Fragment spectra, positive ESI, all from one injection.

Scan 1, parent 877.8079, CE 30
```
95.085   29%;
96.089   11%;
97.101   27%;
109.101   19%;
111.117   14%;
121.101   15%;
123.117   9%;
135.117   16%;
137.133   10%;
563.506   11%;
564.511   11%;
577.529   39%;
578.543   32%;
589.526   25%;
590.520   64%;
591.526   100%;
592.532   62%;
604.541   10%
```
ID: Tentative composition C55H106NO6+. The selected precursor is its M+1 isotope peak. The spectrum may be mixed. Retention time: 21.5 min.

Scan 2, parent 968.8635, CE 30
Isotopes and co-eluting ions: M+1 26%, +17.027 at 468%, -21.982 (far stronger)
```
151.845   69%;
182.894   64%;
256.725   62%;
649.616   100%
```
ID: Tentative composition C62H114NO6+. Much of the strong signal is not assigned to this ion. Retention time: 21.5 min.

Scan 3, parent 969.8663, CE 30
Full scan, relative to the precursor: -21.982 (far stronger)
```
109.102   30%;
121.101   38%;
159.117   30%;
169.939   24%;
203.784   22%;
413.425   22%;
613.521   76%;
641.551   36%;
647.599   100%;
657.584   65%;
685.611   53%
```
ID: Composition C62H114NO6+; not identified further. The selected precursor is its M+1 isotope peak. Retention time: 21.5 min.

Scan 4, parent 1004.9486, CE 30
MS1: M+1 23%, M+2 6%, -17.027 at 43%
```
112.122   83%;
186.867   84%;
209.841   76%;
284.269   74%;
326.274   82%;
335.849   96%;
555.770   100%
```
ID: Tentative composition C64H124NO6+. The selected precursor is its M+2 isotope peak. Retention time: 21.5 min.

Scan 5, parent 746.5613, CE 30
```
89.060   100% = C4H9O2+;
133.086   84% = C6H13O3+;
177.113   21% = C8H17O4+;
177.790   19%;
529.672   22%;
596.136   24%
```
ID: C37H80NO13+; most likely C37H76O13 as [M+NH4]+. No structure assigned. Likely class: Organooxygen compounds. Retention time: 21.5 min.
Possible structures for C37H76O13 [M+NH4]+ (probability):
- 0.46 CCCCCCCCCCCCCOCCOCCOCCOCCOCCOCCOCCOCCOCCOCCOCCOCCO
- 0.04 CC(C)CCCCCCCCCCOCCOCCOCCOCCOCCOCCOCCOCCOCCOCCOCCOCCO
- 0.50 not listed

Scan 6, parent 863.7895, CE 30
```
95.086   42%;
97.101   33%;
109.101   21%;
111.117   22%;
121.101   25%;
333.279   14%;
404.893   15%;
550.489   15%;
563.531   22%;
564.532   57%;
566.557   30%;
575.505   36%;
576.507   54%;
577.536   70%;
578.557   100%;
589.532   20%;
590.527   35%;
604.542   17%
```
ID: Tentative composition C54H104NO6+. The selected precursor is its M+1 isotope peak. The spectrum may be mixed. Retention time: 21.5 min.

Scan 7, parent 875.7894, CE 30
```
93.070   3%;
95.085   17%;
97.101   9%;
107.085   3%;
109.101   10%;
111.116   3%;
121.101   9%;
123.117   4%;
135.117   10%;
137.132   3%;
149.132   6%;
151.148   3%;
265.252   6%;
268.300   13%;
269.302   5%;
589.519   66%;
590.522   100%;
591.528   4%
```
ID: Composition C55H104NO6+; not identified further. Likely class: Glycerolipids. The selected precursor is its M+1 isotope peak. The spectrum may be mixed. Retention time: 21.5 min.

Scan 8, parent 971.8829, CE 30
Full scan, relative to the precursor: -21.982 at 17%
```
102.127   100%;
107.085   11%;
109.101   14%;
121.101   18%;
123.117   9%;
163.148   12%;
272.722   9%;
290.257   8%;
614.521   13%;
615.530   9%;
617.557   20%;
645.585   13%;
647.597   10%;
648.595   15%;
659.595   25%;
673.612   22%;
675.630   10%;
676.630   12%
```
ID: Composition C62H116NO6+; not identified further. Likely class: Glycerolipids. The selected precursor is its M+1 isotope peak. Retention time: 21.5 min.

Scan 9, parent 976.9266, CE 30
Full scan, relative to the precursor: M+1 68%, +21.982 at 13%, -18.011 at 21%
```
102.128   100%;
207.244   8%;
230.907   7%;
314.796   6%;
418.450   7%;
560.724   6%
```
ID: Tentative composition C62H122NO6+. Retention time: 21.5 min.

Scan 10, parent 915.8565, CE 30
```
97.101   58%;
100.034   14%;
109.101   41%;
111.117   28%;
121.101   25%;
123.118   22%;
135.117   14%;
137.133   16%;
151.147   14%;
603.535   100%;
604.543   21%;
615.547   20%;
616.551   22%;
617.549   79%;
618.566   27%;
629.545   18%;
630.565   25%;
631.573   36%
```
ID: Tentative composition C59H112NO5+. The selected precursor is its M+1 isotope peak. Retention time: 21.5 min.

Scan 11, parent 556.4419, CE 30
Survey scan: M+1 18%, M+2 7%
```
89.059   100% = C4H9O2+;
133.086   85% = C6H13O3+;
177.113   19% = C8H17O4+;
371.230   11%
```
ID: Likely Octaethylene glycol monododecyl ether, CCCCCCCCCCCCOCCOCCOCCOCCOCCOCCOCCOCCO or a close isomer (C28H58O9, [M+NH4]+). Likely class: Organooxygen compounds. Retention time: 21.5 min.
Possible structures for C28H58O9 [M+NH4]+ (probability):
- 0.75 Octaethylene glycol monododecyl ether, CCCCCCCCCCCCOCCOCCOCCOCCOCCOCCOCCOCCO
- 0.25 not listed

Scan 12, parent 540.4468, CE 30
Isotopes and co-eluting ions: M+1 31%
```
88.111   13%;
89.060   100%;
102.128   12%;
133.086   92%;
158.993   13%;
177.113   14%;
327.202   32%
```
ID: [M+NH4]+ of C28H58O8; a weak lead is CCCCCCCCCCCCCCOCCOCCOCCOCCOCCOCCOCCO or something close to it. Likely class: Organooxygen compounds. Retention time: 21.5 min.
Possible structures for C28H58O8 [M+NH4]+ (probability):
- 0.59 CCCCCCCCCCCCCCOCCOCCOCCOCCOCCOCCOCCO
- 0.41 not listed

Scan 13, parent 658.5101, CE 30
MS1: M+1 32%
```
87.044   10% = C4H7O2+;
89.060   100% = C4H9O2+;
133.086   79% = C6H13O3+;
177.112   20% = C8H17O4+;
527.422   9%;
527.523   9%
```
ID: C33H72NO11+; most likely C33H68O11 as [M+NH4]+. No structure assigned. Likely class: Organooxygen compounds. Retention time: 21.5 min.
Possible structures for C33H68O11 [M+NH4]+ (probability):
- 0.23 C13-Alcohol-10-ethoxylate, CCCCCCCCCCCCCOCCOCCOCCOCCOCCOCCOCCOCCOCCOCCO
- 0.20 CCCCCCCCCCCC(C)OCCOCCOCCOCCOCCOCCOCCOCCOCCOCCO
- 0.05 CC(C)CCCCCCCCCCOCCOCCOCCOCCOCCOCCOCCOCCOCCOCCO
- 0.52 not listed

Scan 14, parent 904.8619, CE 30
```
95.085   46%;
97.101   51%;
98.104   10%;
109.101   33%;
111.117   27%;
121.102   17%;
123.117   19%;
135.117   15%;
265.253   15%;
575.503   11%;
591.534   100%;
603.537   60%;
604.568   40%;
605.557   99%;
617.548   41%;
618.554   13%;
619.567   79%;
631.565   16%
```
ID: Tentative composition C58H112NO5+. The spectrum may be mixed. Retention time: 21.5 min.

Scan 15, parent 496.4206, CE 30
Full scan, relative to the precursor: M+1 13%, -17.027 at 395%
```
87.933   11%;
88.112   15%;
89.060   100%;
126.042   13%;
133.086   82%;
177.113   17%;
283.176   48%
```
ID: C26H58NO7+; most likely C26H54O7 as [M+NH4]+. No structure assigned. Likely class: Organooxygen compounds. Retention time: 21.5 min.
Possible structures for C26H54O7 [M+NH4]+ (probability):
- 0.30 3,6,9,12,15,18-Hexaoxadotriacontan-1-ol, CCCCCCCCCCCCCCOCCOCCOCCOCCOCCOCCO
- 0.07 CCCCCCCCCCCCC(C)OCCOCCOCCOCCOCCOCCO (in silico)
- 0.63 not listed

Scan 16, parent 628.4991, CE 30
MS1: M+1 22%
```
89.059   100% = C4H9O2+;
133.086   97% = C6H13O3+;
161.174   13%;
177.113   16%;
178.826   15%;
415.254   15%;
552.553   14%
```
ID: [M+NH4]+ of C32H66O10; a weak lead is CCCCCCCCCCCCCCOCCOCCOCCOCCOCCOCCOCCOCCOCCO or something close to it. Likely class: Organooxygen compounds. Retention time: 21.5 min.
Possible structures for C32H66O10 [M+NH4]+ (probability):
- 0.65 CCCCCCCCCCCCCCOCCOCCOCCOCCOCCOCCOCCOCCOCCO
- 0.35 not listed

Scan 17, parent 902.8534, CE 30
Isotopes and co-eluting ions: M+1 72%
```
95.085   23% = C7H11+;
97.101   45% = C7H13+;
109.101   18% = C8H13+;
111.117   27% = C8H15+;
121.102   9% = C9H13+;
123.116   11% = C9H15+;
125.133   6% = C9H17+;
135.117   12% = C10H15+;
137.133   7%;
149.133   7% = C11H17+;
265.253   10% = C18H33O+;
321.315   6% = C22H41O+;
577.556   7% = C38H73O3+;
589.519   27% = C38H69O4+;
603.562   100%;
605.586   8% = C40H77O3+;
616.544   7%;
617.551   30%
```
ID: Tentative composition C58H112NO5+. Retention time: 21.5 min.

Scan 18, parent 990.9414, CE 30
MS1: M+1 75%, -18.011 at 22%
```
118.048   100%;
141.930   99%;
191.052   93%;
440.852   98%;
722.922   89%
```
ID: Tentative composition C63H124NO6+. A better scan would help confirm this. Retention time: 21.5 min.

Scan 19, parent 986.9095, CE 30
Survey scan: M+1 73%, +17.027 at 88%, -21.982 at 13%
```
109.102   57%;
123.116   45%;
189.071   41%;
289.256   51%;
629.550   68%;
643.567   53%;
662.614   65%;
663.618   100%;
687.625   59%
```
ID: Tentative composition C63H120NO6+. Retention time: 21.6 min.

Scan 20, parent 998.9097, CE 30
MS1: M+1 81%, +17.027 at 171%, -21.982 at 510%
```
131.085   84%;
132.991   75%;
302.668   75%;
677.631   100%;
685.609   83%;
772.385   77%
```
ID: Tentative composition C64H120NO6+. Retention time: 21.6 min.

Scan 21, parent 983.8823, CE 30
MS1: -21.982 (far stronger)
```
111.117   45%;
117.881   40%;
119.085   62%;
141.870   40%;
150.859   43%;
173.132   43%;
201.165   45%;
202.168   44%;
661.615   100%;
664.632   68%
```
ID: Tentative composition C63H116NO6+. The selected precursor is its M+1 isotope peak. Retention time: 21.6 min.

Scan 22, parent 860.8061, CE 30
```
93.069   11% = C7H9+;
95.086   25% = C7H11+;
97.101   19% = C7H13+;
109.101   13% = C8H13+;
111.116   13% = C8H15+;
121.101   12% = C9H13+;
123.117   10% = C9H15+;
135.118   16% = C10H15+;
269.837   9%;
575.501   100% = C37H67O4+;
577.548   22%;
578.563   33%;
589.513   14%;
590.531   22%;
591.563   13%;
592.578   19%;
663.702   11% = C45H91O2+ (loss of C10H15NO3)
```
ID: C55H106NO5+; most likely C55H102O5 as [M+NH4]+. No structure assigned. The spectrum may be mixed. Retention time: 21.6 min.

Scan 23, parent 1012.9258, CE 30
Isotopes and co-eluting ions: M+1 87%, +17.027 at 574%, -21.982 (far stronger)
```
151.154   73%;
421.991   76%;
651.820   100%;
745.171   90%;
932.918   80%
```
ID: Tentative composition C65H122NO6+. Much of the strong signal is not assigned to this ion. Retention time: 21.6 min.

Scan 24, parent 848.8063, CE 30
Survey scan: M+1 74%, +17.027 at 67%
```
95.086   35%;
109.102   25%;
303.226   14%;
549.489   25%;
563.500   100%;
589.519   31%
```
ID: Tentative composition C54H106NO5+. Retention time: 21.6 min.

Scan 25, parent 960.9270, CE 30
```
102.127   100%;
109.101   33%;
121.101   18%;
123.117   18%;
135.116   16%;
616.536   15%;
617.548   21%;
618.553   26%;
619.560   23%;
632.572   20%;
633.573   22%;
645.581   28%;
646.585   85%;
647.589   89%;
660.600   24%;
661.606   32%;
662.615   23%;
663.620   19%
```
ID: Low-mass fragments fit 135.116 C10H15+, 123.117 C9H15+, 121.101 C9H13+, 109.101 C8H13+, 102.127 C6H16N+. No formula scored well. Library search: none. The spectrum may be mixed. Retention time: 21.6 min.

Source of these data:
Instrument: Thermo Orbitrap ID-X Tribrid
Study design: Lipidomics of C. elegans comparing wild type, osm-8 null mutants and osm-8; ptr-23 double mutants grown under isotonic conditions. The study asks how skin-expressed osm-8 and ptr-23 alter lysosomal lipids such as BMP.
This injection: run type: pooled QC; method: positive mode lipidomics, C18; chromatography: Reversed phase; Thermo Accucore Vanquish C18+ UHPLC (100 x 2.1mm, 1.5um); material: Worms
Project: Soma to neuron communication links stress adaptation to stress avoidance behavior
